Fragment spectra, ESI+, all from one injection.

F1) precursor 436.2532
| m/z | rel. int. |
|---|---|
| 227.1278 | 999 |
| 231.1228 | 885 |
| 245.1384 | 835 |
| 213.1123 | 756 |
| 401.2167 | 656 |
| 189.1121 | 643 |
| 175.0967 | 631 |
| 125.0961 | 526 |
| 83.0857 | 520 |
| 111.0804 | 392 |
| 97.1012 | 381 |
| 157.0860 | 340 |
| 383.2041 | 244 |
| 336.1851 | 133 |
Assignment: Ion formula probably C20H38NO9+. Observed at 4.1 min.
Peak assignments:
  83.0857: C6H11+
  97.1012: C7H13+
  111.0804: C7H11O+
  125.0961: C8H13O+
  157.0860: C8H13O3+
  175.0967: C8H15O4+
  189.1121: C9H17O4+
  213.1123: C11H17O4+
  227.1278: C12H19O4+
  231.1228: C11H19O5+
  245.1384: C12H21O5+ (C8H17NO4 lost)
  401.2167: C20H33O8+ (H2O + NH3 lost)

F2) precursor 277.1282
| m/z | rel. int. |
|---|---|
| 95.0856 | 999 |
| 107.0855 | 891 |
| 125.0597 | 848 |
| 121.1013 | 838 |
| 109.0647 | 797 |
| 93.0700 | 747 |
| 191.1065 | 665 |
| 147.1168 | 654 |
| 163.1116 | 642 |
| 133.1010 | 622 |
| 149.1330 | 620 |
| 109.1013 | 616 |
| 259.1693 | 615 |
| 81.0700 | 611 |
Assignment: [M+H]+ of C12H20O7, probably Triethyl citrate, CCOC(=O)CC(O)(CC(=O)OCC)C(=O)OCC. A better scan would help confirm this. Observed at 3.8 min.
Peak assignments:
  81.0700: C6H9+ (C6H12O7 lost)
  93.0700: C7H9+ (C5H12O7 lost)
  95.0856: C7H11+ (C5H10O7 lost)
  107.0855: C8H11+ (C4H10O7 lost)
  109.0647: C7H9O+ (C5H12O6 lost)
  109.1013: C8H13+ (C4H8O7 lost)
  121.1013: C9H13+ (C3H8O7 lost)
  125.0597: C7H9O2+ (C5H12O5 lost)
  133.1010: C10H13+ (C2H8O7 lost)
  147.1168: C11H15+ (CH6O7 lost)
  163.1116: C11H15O+ (CH6O6 lost)
Chance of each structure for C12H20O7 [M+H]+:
  Triethyl citrate, CCOC(=O)CC(O)(CC(=O)OCC)C(=O)OCC (0.73)
  diethyl 3-hydroxy-3-(2-methoxyacetyl)pentanedioate, CCOC(=O)CC(O)(CC(=O)OCC)C(=O)COC (0.03)
  not listed (0.24)

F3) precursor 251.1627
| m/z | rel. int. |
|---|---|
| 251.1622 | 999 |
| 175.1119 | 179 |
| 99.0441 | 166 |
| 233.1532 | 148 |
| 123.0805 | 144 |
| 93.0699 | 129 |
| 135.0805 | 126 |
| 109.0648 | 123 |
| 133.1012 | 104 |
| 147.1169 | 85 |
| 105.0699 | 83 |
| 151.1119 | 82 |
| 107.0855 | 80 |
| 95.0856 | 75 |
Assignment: Losses from the precursor: H2O to 233.1532. Fragments with one fitting formula: 151.1119 C10H15O+, 147.1169 C11H15+, 135.0805 C9H11O+, 133.1012 C10H13+, 123.0805 C8H11O+, 109.0648 C7H9O+, 107.0855 C8H11+, 105.0699 C8H9+, 99.0441 C5H7O2+, 95.0856 C7H11+, 93.0699 C7H9+. No confident formula. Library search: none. Observed at 3.9 min.

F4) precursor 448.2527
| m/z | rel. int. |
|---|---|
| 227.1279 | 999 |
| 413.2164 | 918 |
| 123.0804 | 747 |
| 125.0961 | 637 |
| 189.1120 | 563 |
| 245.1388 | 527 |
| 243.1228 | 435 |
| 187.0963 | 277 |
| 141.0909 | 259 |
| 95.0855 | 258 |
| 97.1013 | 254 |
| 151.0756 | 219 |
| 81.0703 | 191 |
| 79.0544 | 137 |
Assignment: Ion formula probably C21H38NO9+. Observed at 4.1 min.
Peak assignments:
  79.0544: C6H7+
  81.0703: C6H9+
  95.0855: C7H11+
  97.1013: C7H13+
  123.0804: C8H11O+
  125.0961: C8H13O+
  141.0909: C8H13O2+
  151.0756: C9H11O2+
  187.0963: C9H15O4+
  189.1120: C9H17O4+
  227.1279: C12H19O4+
  243.1228: C12H19O5+
  245.1388: C12H21O5+
  413.2164: C21H33O8+ (H2O + NH3 lost)

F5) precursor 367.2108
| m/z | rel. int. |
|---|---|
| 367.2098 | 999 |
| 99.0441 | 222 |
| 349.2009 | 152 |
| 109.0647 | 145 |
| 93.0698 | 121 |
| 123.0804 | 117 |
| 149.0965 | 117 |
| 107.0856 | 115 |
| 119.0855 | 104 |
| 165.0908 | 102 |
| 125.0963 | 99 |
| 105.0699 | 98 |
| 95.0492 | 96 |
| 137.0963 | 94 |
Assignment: Ion formula probably C20H31O6+. Observed at 3.8 min.
Peak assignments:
  93.0698: C7H9+
  95.0492: C6H7O+
  99.0441: C5H7O2+
  105.0699: C8H9+
  107.0856: C8H11+
  109.0647: C7H9O+
  119.0855: C9H11+
  123.0804: C8H11O+
  125.0963: C8H13O+
  137.0963: C9H13O+
  149.0965: C10H13O+
  165.0908: C10H13O2+
  349.2009: C20H29O5+ (H2O lost)
  367.2098: C20H31O6+ (precursor)

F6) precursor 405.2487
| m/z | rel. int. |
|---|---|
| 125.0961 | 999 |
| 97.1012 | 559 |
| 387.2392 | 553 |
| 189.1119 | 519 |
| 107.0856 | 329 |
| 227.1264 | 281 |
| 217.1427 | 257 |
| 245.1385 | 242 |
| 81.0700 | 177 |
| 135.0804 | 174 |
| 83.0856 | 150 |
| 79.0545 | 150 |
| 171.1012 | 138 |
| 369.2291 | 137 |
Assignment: Ion formula probably C20H37O8+. Observed at 4.2 min.
Peak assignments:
  79.0545: C6H7+
  81.0700: C6H9+
  83.0856: C6H11+
  97.1012: C7H13+
  107.0856: C8H11+
  125.0961: C8H13O+
  135.0804: C9H11O+
  171.1012: C9H15O3+
  189.1119: C9H17O4+
  217.1427: C11H21O4+ (C9H16O4 lost)
  245.1385: C12H21O5+ (C8H16O3 lost)
  387.2392: C20H35O7+ (H2O lost)

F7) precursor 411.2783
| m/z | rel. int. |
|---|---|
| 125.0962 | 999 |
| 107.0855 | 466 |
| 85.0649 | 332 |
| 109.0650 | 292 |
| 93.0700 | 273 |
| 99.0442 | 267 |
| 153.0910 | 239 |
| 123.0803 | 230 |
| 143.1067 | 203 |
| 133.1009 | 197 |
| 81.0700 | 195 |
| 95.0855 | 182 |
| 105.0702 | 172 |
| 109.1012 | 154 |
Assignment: Fragments with one fitting formula: 143.1067 C8H15O2+, 133.1009 C10H13+, 125.0962 C8H13O+, 123.0803 C8H11O+, 109.1012 C8H13+, 109.0650 C7H9O+, 107.0855 C8H11+, 105.0702 C8H9+, 99.0442 C5H7O2+, 95.0855 C7H11+, 93.0700 C7H9+, 85.0649 C5H9O+, 81.0700 C6H9+. No confident formula. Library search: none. Observed at 4.0 min.

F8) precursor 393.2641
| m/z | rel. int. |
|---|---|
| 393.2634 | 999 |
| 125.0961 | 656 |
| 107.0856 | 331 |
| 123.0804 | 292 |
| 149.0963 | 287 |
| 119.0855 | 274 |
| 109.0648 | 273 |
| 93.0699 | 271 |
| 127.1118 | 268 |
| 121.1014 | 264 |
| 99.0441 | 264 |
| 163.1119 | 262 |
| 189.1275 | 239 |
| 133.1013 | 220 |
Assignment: Ion formula probably C23H37O5+. A better scan would help confirm this. Observed at 4.0 min.
Peak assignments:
  93.0699: C7H9+
  99.0441: C5H7O2+
  107.0856: C8H11+
  109.0648: C7H9O+
  119.0855: C9H11+
  121.1014: C9H13+
  123.0804: C8H11O+
  125.0961: C8H13O+
  127.1118: C8H15O+
  133.1013: C10H13+
  149.0963: C10H13O+
  163.1119: C11H15O+
  189.1275: C13H17O+
  393.2634: C23H37O5+ (precursor)

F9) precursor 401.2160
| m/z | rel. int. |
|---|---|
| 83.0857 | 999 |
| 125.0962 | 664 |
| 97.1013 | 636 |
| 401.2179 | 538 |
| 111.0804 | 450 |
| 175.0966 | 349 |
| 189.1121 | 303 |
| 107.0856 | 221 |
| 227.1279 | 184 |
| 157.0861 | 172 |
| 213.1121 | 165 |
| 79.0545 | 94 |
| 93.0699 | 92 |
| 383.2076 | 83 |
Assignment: Ion formula probably C20H33O8+. Observed at 4.1 min.
Peak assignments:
  79.0545: C6H7+
  83.0857: C6H11+
  93.0699: C7H9+
  97.1013: C7H13+
  107.0856: C8H11+
  111.0804: C7H11O+
  125.0962: C8H13O+
  157.0861: C8H13O3+
  175.0966: C8H15O4+
  189.1121: C9H17O4+
  213.1121: C11H17O4+ (C9H16O4 lost)
  227.1279: C12H19O4+ (C8H14O4 lost)
  383.2076: C20H31O7+ (H2O lost)
  401.2179: C20H33O8+ (precursor)

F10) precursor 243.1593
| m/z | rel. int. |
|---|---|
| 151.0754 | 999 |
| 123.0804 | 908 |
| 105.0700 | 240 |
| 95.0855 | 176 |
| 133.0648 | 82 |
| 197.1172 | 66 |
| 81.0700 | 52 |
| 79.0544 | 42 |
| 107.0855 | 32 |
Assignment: Ion C13H23O4+, likely [M+H]+ of C13H22O4; structure open. Observed at 4.1 min.
Peak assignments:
  79.0544: C6H7+ (C7H16O4 lost)
  81.0700: C6H9+ (C7H14O4 lost)
  95.0855: C7H11+ (C6H12O4 lost)
  105.0700: C8H9+ (C5H14O4 lost)
  123.0804: C8H11O+ (C5H12O3 lost)
  133.0648: C9H9O+ (C4H14O3 lost)
  197.1172: C11H17O3+ (C2H6O lost)

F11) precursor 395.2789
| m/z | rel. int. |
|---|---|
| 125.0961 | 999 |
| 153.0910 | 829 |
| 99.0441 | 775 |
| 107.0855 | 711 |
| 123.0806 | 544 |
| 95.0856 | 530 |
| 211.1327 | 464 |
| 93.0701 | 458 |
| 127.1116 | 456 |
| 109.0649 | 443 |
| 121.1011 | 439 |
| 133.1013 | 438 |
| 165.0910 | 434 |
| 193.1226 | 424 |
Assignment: Ion C23H39O5+, likely [M+H]+ of C23H38O5; structure open. A better scan would help confirm this. Observed at 4.1 min.
Peak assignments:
  93.0701: C7H9+
  95.0856: C7H11+
  99.0441: C5H7O2+
  107.0855: C8H11+
  109.0649: C7H9O+
  121.1011: C9H13+
  123.0806: C8H11O+
  125.0961: C8H13O+
  127.1116: C8H15O+
  133.1013: C10H13+
  153.0910: C9H13O2+
  165.0910: C10H13O2+
  193.1226: C12H17O2+
  211.1327: C12H19O3+ (C11H20O2 lost)

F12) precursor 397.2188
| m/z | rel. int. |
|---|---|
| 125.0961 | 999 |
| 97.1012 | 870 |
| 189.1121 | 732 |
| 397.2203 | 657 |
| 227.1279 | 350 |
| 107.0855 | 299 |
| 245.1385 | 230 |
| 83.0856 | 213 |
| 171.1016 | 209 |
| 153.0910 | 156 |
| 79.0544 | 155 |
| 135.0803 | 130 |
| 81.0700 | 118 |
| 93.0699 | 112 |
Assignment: Fragments with one fitting formula: 171.1016 C9H15O3+, 135.0803 C9H11O+, 125.0961 C8H13O+, 107.0855 C8H11+, 97.1012 C7H13+, 93.0699 C7H9+, 83.0856 C6H11+, 81.0700 C6H9+, 79.0544 C6H7+. Candidate ion formulas, none certain: C16H33N2O9+ 0.48; C19H34NaO7+ 0.09. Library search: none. Observed at 4.3 min.

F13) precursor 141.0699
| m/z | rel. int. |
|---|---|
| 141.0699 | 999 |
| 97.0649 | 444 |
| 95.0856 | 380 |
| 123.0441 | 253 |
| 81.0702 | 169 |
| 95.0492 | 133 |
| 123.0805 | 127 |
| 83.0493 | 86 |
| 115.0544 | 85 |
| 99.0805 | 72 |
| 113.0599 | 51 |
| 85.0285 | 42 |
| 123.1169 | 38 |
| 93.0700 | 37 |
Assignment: Ion formula probably C11H9+. Possibly formed in the source. Observed at 3.8 min.

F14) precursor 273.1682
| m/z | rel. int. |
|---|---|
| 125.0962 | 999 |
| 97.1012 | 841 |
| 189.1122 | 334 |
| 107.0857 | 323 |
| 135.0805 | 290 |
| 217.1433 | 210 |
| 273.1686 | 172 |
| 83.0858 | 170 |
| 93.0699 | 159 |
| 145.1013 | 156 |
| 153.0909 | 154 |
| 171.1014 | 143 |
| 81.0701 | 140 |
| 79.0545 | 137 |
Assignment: Ion formula probably C14H25O5+. Observed at 4.0 min.
Peak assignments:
  79.0545: C6H7+ (C8H18O5 lost)
  81.0701: C6H9+ (C8H16O5 lost)
  83.0858: C6H11+ (C8H14O5 lost)
  93.0699: C7H9+ (C7H16O5 lost)
  97.1012: C7H13+ (C7H12O5 lost)
  107.0857: C8H11+ (C6H14O5 lost)
  125.0962: C8H13O+ (C6H12O4 lost)
  135.0805: C9H11O+ (C5H14O4 lost)
  145.1013: C11H13+ (C3H12O5 lost)
  153.0909: C9H13O2+ (C5H12O3 lost)
  171.1014: C9H15O3+ (C5H10O2 lost)
  189.1122: C9H17O4+ (C5H8O lost)
  217.1433: C11H21O4+ (C3H4O lost)
  273.1686: C14H25O5+ (precursor)

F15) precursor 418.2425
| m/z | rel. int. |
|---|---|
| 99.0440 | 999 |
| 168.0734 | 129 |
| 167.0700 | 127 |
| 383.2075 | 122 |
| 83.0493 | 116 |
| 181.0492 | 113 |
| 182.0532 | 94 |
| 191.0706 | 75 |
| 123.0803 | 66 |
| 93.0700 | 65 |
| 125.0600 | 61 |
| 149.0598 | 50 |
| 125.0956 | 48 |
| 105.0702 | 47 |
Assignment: Fragments with one fitting formula: 125.0600 C7H9O2+, 123.0803 C8H11O+, 99.0440 C5H7O2+, 93.0700 C7H9+, 83.0493 C5H7O+. Candidate ion formulas, none certain: C20H36NO8+ 0.12. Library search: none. Observed at 3.8 min.

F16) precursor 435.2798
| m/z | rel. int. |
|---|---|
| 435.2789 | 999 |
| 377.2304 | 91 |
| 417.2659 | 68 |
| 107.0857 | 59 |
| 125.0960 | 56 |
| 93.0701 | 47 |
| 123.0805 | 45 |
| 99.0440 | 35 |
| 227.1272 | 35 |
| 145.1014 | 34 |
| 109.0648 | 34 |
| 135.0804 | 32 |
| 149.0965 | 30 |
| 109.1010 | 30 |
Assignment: Fragments with one fitting formula: 149.0965 C10H13O+, 145.1014 C11H13+, 135.0804 C9H11O+, 125.0960 C8H13O+, 123.0805 C8H11O+, 109.1010 C8H13+, 109.0648 C7H9O+, 107.0857 C8H11+, 99.0440 C5H7O2+, 93.0701 C7H9+. No confident formula. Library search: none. Observed at 4.3 min.

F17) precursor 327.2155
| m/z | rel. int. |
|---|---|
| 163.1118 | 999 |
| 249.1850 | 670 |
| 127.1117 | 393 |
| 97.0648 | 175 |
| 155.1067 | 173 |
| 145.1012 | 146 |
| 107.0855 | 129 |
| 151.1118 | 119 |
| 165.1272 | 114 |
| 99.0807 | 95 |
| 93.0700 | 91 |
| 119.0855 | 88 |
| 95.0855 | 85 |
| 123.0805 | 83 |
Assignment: Ion C18H31O5+, likely [M+H]+ of C18H30O5; structure open. Observed at 3.9 min.
Peak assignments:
  93.0700: C7H9+
  95.0855: C7H11+
  97.0648: C6H9O+
  99.0807: C6H11O+
  107.0855: C8H11+
  119.0855: C9H11+
  123.0805: C8H11O+
  127.1117: C8H15O+
  145.1012: C11H13+ (C7H18O5 lost)
  151.1118: C10H15O+ (C8H16O4 lost)
  155.1067: C9H15O2+ (C9H16O3 lost)
  163.1118: C11H15O+ (C7H16O4 lost)
  165.1272: C11H17O+ (C7H14O4 lost)
  249.1850: C16H25O2+ (C2H6O3 lost)

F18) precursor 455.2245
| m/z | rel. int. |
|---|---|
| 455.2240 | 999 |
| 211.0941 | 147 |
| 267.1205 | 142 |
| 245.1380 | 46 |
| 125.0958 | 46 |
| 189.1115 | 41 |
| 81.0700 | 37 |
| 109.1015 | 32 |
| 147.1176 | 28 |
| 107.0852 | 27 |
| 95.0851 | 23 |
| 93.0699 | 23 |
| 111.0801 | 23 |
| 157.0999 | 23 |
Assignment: Ion formula probably C21H36NaO9+. Observed at 4.3 min.
Peak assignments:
  81.0700: C6H9+
  93.0699: C7H9+
  95.0851: C7H11+
  107.0852: C8H11+
  109.1015: C8H13+
  111.0801: C7H11O+
  125.0958: C8H13O+
  147.1176: C11H15+
  189.1115: C9H17O4+
  211.0941: C9H16NaO4+
  245.1380: C12H21O5+
  267.1205: C12H20NaO5+ (C9H16O4 lost)
  455.2240: C21H36NaO9+ (precursor)

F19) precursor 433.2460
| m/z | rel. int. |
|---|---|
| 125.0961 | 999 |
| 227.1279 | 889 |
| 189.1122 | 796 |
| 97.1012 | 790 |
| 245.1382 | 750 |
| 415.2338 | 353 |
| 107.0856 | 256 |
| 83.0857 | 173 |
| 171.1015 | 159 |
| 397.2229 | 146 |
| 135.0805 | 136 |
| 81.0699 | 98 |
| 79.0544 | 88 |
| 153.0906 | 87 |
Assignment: Likely magnesium adduct ion: MgC18H39N3O5S+. Observed at 4.3 min.

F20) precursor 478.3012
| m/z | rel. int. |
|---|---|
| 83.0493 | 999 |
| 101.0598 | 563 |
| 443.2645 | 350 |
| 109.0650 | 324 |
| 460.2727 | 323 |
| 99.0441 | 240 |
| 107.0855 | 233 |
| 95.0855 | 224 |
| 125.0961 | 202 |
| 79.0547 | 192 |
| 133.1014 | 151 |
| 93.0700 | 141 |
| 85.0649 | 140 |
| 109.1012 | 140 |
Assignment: Ion formula probably C23H44NO9+. Observed at 4.3 min.
Peak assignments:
  79.0547: C6H7+
  83.0493: C5H7O+
  85.0649: C5H9O+
  93.0700: C7H9+
  95.0855: C7H11+
  99.0441: C5H7O2+
  101.0598: C5H9O2+
  107.0855: C8H11+
  109.0650: C7H9O+
  109.1012: C8H13+
  125.0961: C8H13O+
  133.1014: C10H13+
  443.2645: C23H39O8+ (H2O + NH3 lost)

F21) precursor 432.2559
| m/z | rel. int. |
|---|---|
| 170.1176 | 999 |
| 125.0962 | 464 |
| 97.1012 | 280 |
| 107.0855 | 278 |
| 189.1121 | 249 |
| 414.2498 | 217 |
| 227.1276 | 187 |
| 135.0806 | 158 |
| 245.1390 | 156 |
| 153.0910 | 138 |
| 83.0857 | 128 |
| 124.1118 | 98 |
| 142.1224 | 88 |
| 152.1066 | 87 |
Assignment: Fragments with one fitting formula: 170.1176 C9H16NO2+, 142.1224 C8H16NO+, 135.0806 C9H11O+, 125.0962 C8H13O+, 124.1118 C8H14N+, 107.0855 C8H11+, 97.1012 C7H13+, 83.0857 C6H11+. No confident formula. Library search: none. Observed at 3.9 min.

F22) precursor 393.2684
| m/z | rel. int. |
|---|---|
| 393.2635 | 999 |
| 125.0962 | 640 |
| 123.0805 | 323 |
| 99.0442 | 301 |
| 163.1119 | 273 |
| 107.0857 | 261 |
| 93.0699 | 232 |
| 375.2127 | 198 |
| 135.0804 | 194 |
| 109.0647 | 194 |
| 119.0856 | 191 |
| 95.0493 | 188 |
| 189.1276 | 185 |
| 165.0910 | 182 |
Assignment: Candidate ion formulas, none certain: C20H41O5S+ 0.57. The first would be C20H40O5S as [M+H]+. Under C20H41O5S+: peaks explained: 189.1276 C13H17O+, 165.0910 C10H13O2+, 163.1119 C11H15O+, 135.0804 C9H11O+, 125.0962 C8H13O+, 123.0805 C8H11O+, 119.0856 C9H11+, 109.0647 C7H9O+, 107.0857 C8H11+, 99.0442 C5H7O2+, 95.0493 C6H7O+, 93.0699 C7H9+. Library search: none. Observed at 4.0 min.

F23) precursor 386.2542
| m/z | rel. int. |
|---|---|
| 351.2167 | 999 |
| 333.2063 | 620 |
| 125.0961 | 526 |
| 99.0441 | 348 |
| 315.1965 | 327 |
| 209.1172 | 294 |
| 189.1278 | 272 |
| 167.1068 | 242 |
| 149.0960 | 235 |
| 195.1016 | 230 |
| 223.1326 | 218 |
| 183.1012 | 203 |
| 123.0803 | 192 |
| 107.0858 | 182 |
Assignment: Ion formula probably C20H36NO6+. Observed at 4.1 min.
Peak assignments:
  99.0441: C5H7O2+
  107.0858: C8H11+
  123.0803: C8H11O+
  125.0961: C8H13O+
  149.0960: C10H13O+
  167.1068: C10H15O2+
  183.1012: C10H15O3+
  189.1278: C13H17O+ (C7H19NO5 lost)
  195.1016: C11H15O3+ (C9H21NO3 lost)
  209.1172: C12H17O3+ (C8H19NO3 lost)
  223.1326: C13H19O3+ (C7H17NO3 lost)
  315.1965: C20H27O3+ (H9NO3 lost)
  333.2063: C20H29O4+ (2 H2O + NH3 lost)
  351.2167: C20H31O5+ (H2O + NH3 lost)

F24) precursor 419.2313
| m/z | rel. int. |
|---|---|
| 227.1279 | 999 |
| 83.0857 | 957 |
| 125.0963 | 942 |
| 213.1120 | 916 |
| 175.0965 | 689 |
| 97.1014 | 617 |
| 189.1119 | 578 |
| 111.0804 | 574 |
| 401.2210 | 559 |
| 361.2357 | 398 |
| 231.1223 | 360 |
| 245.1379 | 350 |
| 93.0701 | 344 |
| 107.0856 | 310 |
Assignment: Losses from the precursor: H2O to 401.2210. Fragments with one fitting formula: 125.0963 C8H13O+, 111.0804 C7H11O+, 107.0856 C8H11+, 97.1014 C7H13+, 93.0701 C7H9+, 83.0857 C6H11+. No confident formula. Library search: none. Observed at 4.1 min.

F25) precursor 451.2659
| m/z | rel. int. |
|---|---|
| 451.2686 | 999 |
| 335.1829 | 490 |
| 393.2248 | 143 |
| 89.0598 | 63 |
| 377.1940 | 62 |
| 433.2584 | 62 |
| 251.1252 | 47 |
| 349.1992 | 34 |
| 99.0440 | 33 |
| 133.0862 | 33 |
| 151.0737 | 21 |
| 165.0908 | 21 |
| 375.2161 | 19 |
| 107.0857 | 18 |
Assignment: Fragments with one fitting formula: 133.0862 C6H13O3+, 99.0440 C5H7O2+, 89.0598 C4H9O2+. Candidate ion formulas, none certain: C23H40NaO7+ 0.12. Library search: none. Observed at 4.0 min.

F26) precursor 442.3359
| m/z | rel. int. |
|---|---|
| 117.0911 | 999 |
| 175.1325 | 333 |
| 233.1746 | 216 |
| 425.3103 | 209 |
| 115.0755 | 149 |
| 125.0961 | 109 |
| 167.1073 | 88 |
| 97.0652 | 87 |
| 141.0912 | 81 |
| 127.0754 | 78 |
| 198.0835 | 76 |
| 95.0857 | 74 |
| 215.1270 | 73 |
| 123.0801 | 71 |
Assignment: [M+NH4]+ of C21H44O8; probably PPG (7), CC(O)COC(C)COC(C)COC(C)COC(C)COC(C)COC(C)CO or a near isomer. Class: Organooxygen compounds. Observed at 4.1 min.
Peak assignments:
  95.0857: C7H11+
  97.0652: C6H9O+
  115.0755: C6H11O2+
  117.0911: C6H13O2+
  123.0801: C8H11O+
  125.0961: C8H13O+
  127.0754: C7H11O2+
  141.0912: C8H13O2+
  167.1073: C10H15O2+
  175.1325: C9H19O3+
  215.1270: C11H19O4+
  233.1746: C12H25O4+
  425.3103: C21H45O8+ (NH3 lost)
Chance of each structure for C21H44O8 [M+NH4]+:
  PPG (7), CC(O)COC(C)COC(C)COC(C)COC(C)COC(C)COC(C)CO (0.42)
  OCCCOCCCOCCCOCCCOCCCOCCCOCCCO (0.10)
  CC(O)COCC(C)OCC(C)OCC(C)OCC(C)OCC(C)OCC(C)O (0.07)
  not listed (0.41)

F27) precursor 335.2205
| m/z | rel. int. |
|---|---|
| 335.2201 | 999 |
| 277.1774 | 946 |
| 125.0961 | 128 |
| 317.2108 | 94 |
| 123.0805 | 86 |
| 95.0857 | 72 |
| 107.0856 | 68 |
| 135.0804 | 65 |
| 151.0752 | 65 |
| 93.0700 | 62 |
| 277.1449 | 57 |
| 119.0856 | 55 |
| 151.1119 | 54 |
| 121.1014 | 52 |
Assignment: Ion formula probably C20H31O4+. A better scan would help confirm this. Observed at 3.9 min.

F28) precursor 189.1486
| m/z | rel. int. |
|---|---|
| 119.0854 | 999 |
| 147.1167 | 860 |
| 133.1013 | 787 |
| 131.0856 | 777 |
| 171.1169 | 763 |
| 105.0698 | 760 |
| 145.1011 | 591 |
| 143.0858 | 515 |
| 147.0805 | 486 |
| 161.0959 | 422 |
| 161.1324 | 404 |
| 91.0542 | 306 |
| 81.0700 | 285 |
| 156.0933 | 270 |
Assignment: Ion C10H21O3+, likely [M+H]+ of C10H20O3; structure open. Observed at 4.0 min.

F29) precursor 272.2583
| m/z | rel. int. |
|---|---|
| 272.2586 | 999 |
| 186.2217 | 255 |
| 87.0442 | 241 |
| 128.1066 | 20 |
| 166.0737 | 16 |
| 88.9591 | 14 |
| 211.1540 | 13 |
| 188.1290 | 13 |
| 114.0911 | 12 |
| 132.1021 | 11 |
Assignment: [M]+ of C16H34NO2; probably 3-carboxypropyl-decyl-dimethylazanium, CCCCCCCCCC[N+](C)(C)CCCC(=O)O or a near isomer. Class: Fatty Acyls. Observed at 4.3 min.
Peak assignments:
  87.0442: C4H7O2+ (C12H27N lost)
  114.0911: C6H12NO+ (C10H22O lost)
  128.1066: C7H14NO+ (C9H20O lost)
  132.1021: C6H14NO2+ (C10H20 lost)
  186.2217: C12H28N+ (C4H6O2 lost)
  272.2586: C16H34NO2+ (precursor)
Chance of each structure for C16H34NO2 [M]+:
  3-carboxypropyl-decyl-dimethylazanium, CCCCCCCCCC[N+](C)(C)CCCC(=O)O (0.76)
  not listed (0.24)

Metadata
Study organism: Homo sapiens
MS platform: Q Exactive
Study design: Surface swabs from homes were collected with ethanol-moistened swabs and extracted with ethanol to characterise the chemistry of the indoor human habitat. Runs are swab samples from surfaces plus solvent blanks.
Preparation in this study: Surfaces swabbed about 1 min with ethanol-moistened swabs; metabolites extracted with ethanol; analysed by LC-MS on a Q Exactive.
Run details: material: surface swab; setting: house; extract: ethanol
Study: Homechem LCMS data
Repository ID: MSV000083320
